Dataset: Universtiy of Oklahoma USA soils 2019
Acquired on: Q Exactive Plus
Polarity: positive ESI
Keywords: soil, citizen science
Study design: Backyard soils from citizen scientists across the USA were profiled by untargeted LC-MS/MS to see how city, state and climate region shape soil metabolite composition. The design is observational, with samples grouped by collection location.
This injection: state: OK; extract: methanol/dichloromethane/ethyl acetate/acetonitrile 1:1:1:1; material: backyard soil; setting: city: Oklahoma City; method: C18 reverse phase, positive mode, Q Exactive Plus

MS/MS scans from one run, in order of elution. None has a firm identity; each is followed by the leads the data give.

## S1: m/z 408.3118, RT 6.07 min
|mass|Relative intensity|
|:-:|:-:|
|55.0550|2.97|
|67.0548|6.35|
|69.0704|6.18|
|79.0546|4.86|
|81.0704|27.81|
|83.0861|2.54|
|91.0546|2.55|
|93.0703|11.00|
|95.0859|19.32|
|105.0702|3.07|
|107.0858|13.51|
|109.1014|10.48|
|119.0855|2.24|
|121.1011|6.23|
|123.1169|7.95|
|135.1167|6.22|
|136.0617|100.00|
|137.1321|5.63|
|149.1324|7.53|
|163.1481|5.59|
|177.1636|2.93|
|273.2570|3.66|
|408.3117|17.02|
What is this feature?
C25H38N5+; most likely C25H37N5 as [M+H]+. No structure assigned. (p = 0.87).
Peaks:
- m/z 67.0548 C5H7+
- m/z 69.0704 C5H9+
- m/z 79.0546 C6H7+
- m/z 81.0704 C6H9+
- m/z 93.0703 C7H9+
- m/z 95.0859 C7H11+
- m/z 107.0858 C8H11+
- m/z 109.1014 C8H13+
- m/z 121.1011 C9H13+
- m/z 123.1169 C9H15+
- m/z 135.1167 C10H15+
- m/z 136.0617 C5H6N5+
- m/z 137.1321 C10H17+
- m/z 149.1324 C11H17+
- m/z 163.1481 C12H19+
- m/z 408.3117 C25H38N5+ precursor
Candidates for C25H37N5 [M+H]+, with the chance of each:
- C=C1CCC2C(C)(C)CCCC2(C)C1CCC(C)=CCn1cnc2ncnc(N)c21 (in silico) 0.07
- CC(C)=CCCC(C)=CCCC(C)=CCCC(C)=CCn1cnc2ncnc(N)c21 0.05
- CC(=CCn1cnc2ncnc(N)c21)CCC1(C)C(C)CCC2(C)C(C)=CCCC21 (in silico) 0.04
- CC(=CCn1cnc2ncnc(N)c21)CCC1(C)C2=CCCC(C)(C)C2CCC1C (in silico) 0.03
- none of these 0.81

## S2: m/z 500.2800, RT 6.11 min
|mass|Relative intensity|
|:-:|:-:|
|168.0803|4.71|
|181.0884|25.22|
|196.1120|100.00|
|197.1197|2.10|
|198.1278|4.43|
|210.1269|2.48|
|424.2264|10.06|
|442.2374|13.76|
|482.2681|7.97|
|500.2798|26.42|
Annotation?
Ion formula probably C32H38NO4+. (p = 0.74).
Peaks:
- m/z 168.0803 C12H10N+
- m/z 181.0884 C13H11N+•
- m/z 196.1120 C14H14N+
- m/z 198.1278 C14H16N+
- m/z 424.2264 C29H30NO2+
- m/z 442.2374 C29H32NO3+
- m/z 482.2681 C32H36NO3+
- m/z 500.2798 C32H38NO4+ precursor
Candidates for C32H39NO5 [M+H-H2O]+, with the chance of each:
- Paspalitrem B, CC(C)(O)C=Cc1ccc2[nH]c3c(c2c1)CC1CCC2(O)C4=CC(=O)C5OC4(CCC2(C)C31C)OC5(C)C 0.29
- none of these 0.71

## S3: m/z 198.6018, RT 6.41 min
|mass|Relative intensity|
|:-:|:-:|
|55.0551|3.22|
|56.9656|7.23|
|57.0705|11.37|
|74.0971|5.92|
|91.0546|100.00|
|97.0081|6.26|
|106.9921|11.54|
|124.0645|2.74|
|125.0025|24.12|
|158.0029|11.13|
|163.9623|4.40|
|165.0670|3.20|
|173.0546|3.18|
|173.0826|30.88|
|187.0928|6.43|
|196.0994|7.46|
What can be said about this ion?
No confident match or formula.

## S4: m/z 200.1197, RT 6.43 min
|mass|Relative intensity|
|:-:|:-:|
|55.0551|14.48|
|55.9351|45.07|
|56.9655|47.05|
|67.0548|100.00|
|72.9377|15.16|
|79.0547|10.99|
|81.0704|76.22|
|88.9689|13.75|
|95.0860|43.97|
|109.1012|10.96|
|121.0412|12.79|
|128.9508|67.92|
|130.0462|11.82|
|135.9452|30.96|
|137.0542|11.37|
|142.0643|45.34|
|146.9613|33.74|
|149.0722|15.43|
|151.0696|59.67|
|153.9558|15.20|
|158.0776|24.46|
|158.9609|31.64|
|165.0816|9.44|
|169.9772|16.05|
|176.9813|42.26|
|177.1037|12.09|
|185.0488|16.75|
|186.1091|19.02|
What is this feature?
By mass alone: 109.1012 C8H13+, 95.0860 C7H11+, 81.0704 C6H9+, 79.0547 C6H7+, 67.0548 C5H7+.

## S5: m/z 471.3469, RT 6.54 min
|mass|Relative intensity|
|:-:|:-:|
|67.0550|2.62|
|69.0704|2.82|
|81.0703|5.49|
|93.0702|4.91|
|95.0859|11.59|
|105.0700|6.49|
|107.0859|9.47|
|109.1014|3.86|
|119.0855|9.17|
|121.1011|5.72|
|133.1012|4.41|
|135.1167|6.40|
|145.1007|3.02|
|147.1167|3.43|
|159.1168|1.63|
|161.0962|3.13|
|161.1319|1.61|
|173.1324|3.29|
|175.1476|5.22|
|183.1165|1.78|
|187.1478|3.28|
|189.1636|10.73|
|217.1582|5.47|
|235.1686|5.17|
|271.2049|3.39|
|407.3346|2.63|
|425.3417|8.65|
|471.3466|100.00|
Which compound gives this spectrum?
Tentatively enoxolone, CC1(C(=O)O)CCC2(C)CCC3(C)C(=CC(=O)C4C5(C)CCC(O)C(C)(C)C5CCC43C)C2C1 (C30H46O4, [M+H]+). Class: Prenol lipids. (p = 0.69).
Peaks:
- m/z 67.0550 C5H7+
- m/z 69.0704 C5H9+
- m/z 81.0703 C6H9+
- m/z 93.0702 C7H9+
- m/z 95.0859 C7H11+
- m/z 105.0700 C8H9+
- m/z 107.0859 C8H11+
- m/z 109.1014 C8H13+
- m/z 119.0855 C9H11+
- m/z 121.1011 C9H13+
- m/z 133.1012 C10H13+
- m/z 135.1167 C10H15+
- m/z 145.1007 C11H13+
- m/z 147.1167 C11H15+
- m/z 159.1168 C12H15+
- m/z 161.0962 C11H13O+
- m/z 161.1319 C12H17+
- m/z 173.1324 C13H17+
- m/z 175.1476 C13H19+
- m/z 183.1165 C14H15+
- m/z 187.1478 C14H19+
- m/z 189.1636 C14H21+
- m/z 217.1582 C15H21O+
- m/z 235.1686 C15H23O2+
- m/z 271.2049 C19H27O+
- m/z 425.3417 C29H45O2+
- m/z 471.3466 C30H47O4+ precursor
Candidates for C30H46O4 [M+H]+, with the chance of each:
- enoxolone, CC1(C(=O)O)CCC2(C)CCC3(C)C(=CC(=O)C4C5(C)CCC(O)C(C)(C)C5CCC43C)C2C1 0.69
- none of these 0.31

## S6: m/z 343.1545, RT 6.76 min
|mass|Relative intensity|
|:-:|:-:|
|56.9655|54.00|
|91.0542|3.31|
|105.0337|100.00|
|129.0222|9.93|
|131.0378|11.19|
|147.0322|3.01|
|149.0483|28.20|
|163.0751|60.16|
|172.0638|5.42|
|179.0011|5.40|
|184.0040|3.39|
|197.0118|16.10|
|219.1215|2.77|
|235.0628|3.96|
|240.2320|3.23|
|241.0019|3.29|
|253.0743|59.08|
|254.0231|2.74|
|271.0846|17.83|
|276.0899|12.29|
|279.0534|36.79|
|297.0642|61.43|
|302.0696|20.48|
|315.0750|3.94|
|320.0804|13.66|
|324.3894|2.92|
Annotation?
C20H23O5+; most likely C20H22O5 as [M+H]+. No structure assigned. Much of the strong signal is not assigned to this ion.

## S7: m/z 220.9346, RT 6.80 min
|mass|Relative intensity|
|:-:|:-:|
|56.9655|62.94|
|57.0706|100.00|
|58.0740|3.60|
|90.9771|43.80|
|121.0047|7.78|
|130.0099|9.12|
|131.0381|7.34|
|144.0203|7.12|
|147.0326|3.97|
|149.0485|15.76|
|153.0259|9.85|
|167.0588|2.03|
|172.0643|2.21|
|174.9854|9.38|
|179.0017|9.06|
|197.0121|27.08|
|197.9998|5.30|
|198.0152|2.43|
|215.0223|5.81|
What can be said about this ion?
Likely inorganic or metal-containing ion. This scan alone may not settle the call. (p = 0.78)

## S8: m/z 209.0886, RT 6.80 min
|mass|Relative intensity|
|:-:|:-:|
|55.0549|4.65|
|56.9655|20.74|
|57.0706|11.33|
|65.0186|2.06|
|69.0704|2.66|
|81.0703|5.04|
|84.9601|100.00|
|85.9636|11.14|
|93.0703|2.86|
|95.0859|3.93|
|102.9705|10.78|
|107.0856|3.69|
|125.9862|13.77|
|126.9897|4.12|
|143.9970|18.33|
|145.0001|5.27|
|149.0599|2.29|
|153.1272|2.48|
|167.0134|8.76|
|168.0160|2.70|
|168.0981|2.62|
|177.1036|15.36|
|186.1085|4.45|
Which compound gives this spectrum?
By mass alone: 81.0703 C6H9+, 57.0706 C4H9+.

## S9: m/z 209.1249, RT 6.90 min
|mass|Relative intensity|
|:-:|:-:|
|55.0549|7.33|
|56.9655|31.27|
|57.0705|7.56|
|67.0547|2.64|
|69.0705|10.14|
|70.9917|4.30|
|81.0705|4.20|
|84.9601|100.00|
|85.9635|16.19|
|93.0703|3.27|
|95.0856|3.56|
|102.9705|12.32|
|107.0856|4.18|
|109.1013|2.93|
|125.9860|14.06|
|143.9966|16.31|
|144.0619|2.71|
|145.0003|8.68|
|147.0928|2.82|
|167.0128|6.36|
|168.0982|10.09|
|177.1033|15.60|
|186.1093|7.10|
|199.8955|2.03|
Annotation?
By mass alone: 69.0705 C5H9+, 57.0705 C4H9+, 55.0549 C4H7+.

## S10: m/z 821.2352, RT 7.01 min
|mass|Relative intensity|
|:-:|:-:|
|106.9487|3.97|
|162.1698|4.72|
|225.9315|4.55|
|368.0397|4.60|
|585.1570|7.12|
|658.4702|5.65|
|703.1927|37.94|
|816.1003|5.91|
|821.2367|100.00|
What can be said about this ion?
C50H38NaO10+; most likely C50H38O10 as [M+Na]+. No structure assigned. This scan alone may not settle the call. (p = 0.72).
Peaks:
- m/z 585.1570 C36H25O8+
- m/z 703.1927 C42H32NaO9+
- m/z 821.2367 C50H38NaO10+ precursor
Candidates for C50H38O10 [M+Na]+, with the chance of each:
- O=C(Cc1ccccc1)Oc1c(OC(=O)Cc2ccccc2)c(-c2ccc(O)cc2)c(OC(=O)Cc2ccccc2)c(OC(=O)Cc2ccccc2)c1-c1ccc(O)cc1 0.28
- none of these 0.72

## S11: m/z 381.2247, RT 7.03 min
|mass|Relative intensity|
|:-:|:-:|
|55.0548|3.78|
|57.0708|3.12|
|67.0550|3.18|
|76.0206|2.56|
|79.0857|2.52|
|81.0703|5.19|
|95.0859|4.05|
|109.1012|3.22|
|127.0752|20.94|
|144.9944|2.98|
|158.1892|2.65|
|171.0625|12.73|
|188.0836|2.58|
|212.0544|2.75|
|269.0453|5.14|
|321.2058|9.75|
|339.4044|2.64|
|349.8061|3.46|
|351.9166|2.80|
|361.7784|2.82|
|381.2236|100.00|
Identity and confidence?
By mass alone: 127.0752 C7H11O2+, 109.1012 C8H13+, 95.0859 C7H11+, 81.0703 C6H9+, 67.0550 C5H7+, 55.0548 C4H7+.

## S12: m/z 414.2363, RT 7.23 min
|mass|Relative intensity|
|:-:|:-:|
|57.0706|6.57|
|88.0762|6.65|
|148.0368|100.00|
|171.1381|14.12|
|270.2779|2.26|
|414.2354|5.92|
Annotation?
Tentative formulas, best first: C21H33N3NaO4+ 0.11. By mass alone: 171.1381 C10H19O2+, 88.0762 C4H10NO+.

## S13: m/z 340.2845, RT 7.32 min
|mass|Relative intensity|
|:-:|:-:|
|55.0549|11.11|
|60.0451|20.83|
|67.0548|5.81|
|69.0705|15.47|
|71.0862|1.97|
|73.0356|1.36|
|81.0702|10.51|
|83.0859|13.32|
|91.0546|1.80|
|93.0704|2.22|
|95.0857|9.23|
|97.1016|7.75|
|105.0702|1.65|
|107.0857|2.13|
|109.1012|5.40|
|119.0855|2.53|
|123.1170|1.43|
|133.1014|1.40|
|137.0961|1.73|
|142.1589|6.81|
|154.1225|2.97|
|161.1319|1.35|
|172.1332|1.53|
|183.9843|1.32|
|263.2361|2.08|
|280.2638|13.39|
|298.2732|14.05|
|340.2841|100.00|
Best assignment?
C20H38NO3+; most likely C20H37NO3 as [M+H]+. No structure assigned. Class: Fatty Acyls. (p = 0.78).
Peaks:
- m/z 55.0549 C4H7+
- m/z 60.0451 C2H6NO+
- m/z 67.0548 C5H7+
- m/z 69.0705 C5H9+
- m/z 71.0862 C5H11+
- m/z 81.0702 C6H9+
- m/z 83.0859 C6H11+
- m/z 91.0546 C7H7+
- m/z 93.0704 C7H9+
- m/z 95.0857 C7H11+
- m/z 97.1016 C7H13+
- m/z 105.0702 C8H9+
- m/z 107.0857 C8H11+
- m/z 109.1012 C8H13+
- m/z 119.0855 C9H11+
- m/z 123.1170 C9H15+
- m/z 133.1014 C10H13+
- m/z 137.0961 C9H13O+
- m/z 142.1589 C9H20N+
- m/z 154.1225 C9H16NO+
- m/z 161.1319 C12H17+
- m/z 172.1332 C9H18NO2+
- m/z 280.2638 C18H34NO+
- m/z 298.2732 C18H36NO2+
- m/z 340.2841 C20H38NO3+ precursor

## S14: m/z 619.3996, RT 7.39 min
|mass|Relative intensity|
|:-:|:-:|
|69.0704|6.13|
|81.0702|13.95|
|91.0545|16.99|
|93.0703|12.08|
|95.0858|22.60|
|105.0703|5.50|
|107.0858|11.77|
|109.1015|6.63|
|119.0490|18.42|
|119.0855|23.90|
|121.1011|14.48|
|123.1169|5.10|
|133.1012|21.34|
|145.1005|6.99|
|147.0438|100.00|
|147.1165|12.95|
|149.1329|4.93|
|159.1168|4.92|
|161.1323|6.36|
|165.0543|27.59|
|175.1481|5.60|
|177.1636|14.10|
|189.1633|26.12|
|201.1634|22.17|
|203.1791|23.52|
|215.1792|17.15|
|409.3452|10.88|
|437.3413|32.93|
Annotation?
[M+H]+ of C39H54O6; a weak lead is 3-O-cis-Coumaroylmaslinic acid, CC1(C)CCC2(C(=O)O)CCC3(C)C(=CCC4C5(C)CC(O)C(OC(=O)C=Cc6ccc(O)cc6)C(C)(C)C5CCC43C)C2C1 or something close to it. Class: Prenol lipids. (p = 0.51).
Peaks:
- m/z 69.0704 C5H9+
- m/z 81.0702 C6H9+
- m/z 91.0545 C7H7+
- m/z 93.0703 C7H9+
- m/z 95.0858 C7H11+
- m/z 105.0703 C8H9+
- m/z 107.0858 C8H11+
- m/z 109.1015 C8H13+
- m/z 119.0490 C8H7O+
- m/z 119.0855 C9H11+
- m/z 121.1011 C9H13+
- m/z 123.1169 C9H15+
- m/z 133.1012 C10H13+
- m/z 145.1005 C11H13+
- m/z 147.0438 C9H7O2+
- m/z 147.1165 C11H15+
- m/z 149.1329 C11H17+
- m/z 159.1168 C12H15+
- m/z 161.1323 C12H17+
- m/z 165.0543 C9H9O3+
- m/z 175.1481 C13H19+
- m/z 177.1636 C13H21+
- m/z 189.1633 C14H21+
- m/z 201.1634 C15H21+
- m/z 203.1791 C15H23+
- m/z 215.1792 C16H23+
- m/z 437.3413 C30H45O2+
Candidates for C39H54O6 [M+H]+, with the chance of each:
- 3-O-cis-Coumaroylmaslinic acid, CC1(C)CCC2(C(=O)O)CCC3(C)C(=CCC4C5(C)CC(O)C(OC(=O)C=Cc6ccc(O)cc6)C(C)(C)C5CCC43C)C2C1 0.12
- CC1CCC2(C(=O)O)CCC3(C)C(=CCC4C5(C)CC(O)C(OC(=O)C=Cc6ccc(O)cc6)C(C)(C)C5CCC43C)C2C1C 0.07
- coumaroylhederagenin, CC1(C)CCC2(C(=O)O)CCC3(C)C(=CCC4C5(C)CCC(O)C(C)(COC(=O)C=Cc6ccc(O)cc6)C5CCC43C)C2C1 0.03
- none of these 0.78

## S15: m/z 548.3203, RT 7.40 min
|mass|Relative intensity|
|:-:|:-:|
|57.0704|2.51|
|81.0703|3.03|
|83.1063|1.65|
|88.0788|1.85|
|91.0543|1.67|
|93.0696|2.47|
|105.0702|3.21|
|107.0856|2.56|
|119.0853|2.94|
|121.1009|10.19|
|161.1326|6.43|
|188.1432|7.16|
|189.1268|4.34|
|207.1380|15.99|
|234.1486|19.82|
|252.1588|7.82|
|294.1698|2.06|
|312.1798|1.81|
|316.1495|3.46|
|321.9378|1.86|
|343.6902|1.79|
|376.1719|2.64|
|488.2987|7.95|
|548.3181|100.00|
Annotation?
C28H47NNaO8+; most likely C28H47NO8 as [M+Na]+. No structure assigned. Class: Carboxylic acids and derivatives. This scan alone may not settle the call. (p = 0.89).
Peaks:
- m/z 57.0704 C4H9+
- m/z 81.0703 C6H9+
- m/z 91.0543 C7H7+
- m/z 93.0696 C7H9+
- m/z 105.0702 C8H9+
- m/z 107.0856 C8H11+
- m/z 119.0853 C9H11+
- m/z 121.1009 C9H13+
- m/z 161.1326 C12H17+
- m/z 188.1432 C13H18N+
- m/z 189.1268 C13H17O+
- m/z 207.1380 C13H19O2+
- m/z 234.1486 C14H20NO2+
- m/z 252.1588 C14H22NO3+
- m/z 294.1698 C16H24NO4+
- m/z 488.2987 C26H43NNaO6+
- m/z 548.3181 C28H47NNaO8+ precursor

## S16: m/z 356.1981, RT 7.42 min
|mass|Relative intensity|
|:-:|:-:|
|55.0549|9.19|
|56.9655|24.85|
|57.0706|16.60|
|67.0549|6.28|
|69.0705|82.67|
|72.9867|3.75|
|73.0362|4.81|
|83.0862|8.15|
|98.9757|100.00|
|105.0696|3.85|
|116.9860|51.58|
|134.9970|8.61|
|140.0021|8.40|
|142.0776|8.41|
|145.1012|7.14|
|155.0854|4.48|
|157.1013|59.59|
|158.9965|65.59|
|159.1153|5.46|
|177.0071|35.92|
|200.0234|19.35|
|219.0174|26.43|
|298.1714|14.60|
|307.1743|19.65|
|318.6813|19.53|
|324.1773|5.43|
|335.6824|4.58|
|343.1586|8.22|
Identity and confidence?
By mass alone: 157.1013 C12H13+, 145.1012 C11H13+, 83.0862 C6H11+, 69.0705 C5H9+, 67.0549 C5H7+, 55.0549 C4H7+.

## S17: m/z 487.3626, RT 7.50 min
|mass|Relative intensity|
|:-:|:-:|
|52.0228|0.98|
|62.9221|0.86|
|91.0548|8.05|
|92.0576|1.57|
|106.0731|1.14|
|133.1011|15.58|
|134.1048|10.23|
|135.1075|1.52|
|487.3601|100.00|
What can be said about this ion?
Ion formula probably C25H52NaO7+. Another ion of the same compound would help confirm this. (p = 0.51).
Peaks:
- m/z 91.0548 C7H7+
- m/z 133.1011 C10H13+
- m/z 487.3601 C25H52NaO7+ precursor

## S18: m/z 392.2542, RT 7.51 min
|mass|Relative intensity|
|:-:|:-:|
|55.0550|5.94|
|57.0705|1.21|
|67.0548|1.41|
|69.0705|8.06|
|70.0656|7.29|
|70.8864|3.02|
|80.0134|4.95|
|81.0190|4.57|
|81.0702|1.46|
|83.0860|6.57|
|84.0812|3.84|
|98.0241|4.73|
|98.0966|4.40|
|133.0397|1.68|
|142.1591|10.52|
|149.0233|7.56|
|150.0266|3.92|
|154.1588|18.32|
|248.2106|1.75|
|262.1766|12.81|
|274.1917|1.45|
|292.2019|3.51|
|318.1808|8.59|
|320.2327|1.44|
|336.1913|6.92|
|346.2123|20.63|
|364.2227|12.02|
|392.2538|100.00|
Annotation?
Tentative formulas, best first: C21H34N3O4+ 0.68. If right, neutral C21H33N3O4, [M+H]+. Assuming C21H34N3O4+: main product ions: 364.2227 C19H30N3O4+, 346.2123 C19H28N3O3+, 336.1913 C17H26N3O4+, 320.2327 C18H30N3O2+, 318.1808 C17H24N3O3+, 292.2019 C16H26N3O2+, 274.1917 C16H24N3O+, 262.1766 C11H24N3O4+, 154.1588 C10H20N+, 149.0233 C8H5O3+, 142.1591 C9H20N+, 133.0397 C7H5N2O+, 98.0966 C6H12N+, 98.0241 C4H4NO2+, 84.0812 C5H10N+, 83.0860 C6H11+, 81.0702 C6H9+, 81.0190 CH5O4+, 80.0134 C4H2NO+, 70.0656 C4H8N+, 69.0705 C5H9+, 67.0548 C5H7+, 57.0705 C4H9+, 55.0550 C4H7+. Precursor loses C2H4 to 364.2227, C2H6O to 346.2123, C4H8 to 336.1913.

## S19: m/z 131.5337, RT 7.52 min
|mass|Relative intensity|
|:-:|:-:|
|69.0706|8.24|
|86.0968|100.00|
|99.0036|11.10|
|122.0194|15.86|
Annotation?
No annotation.
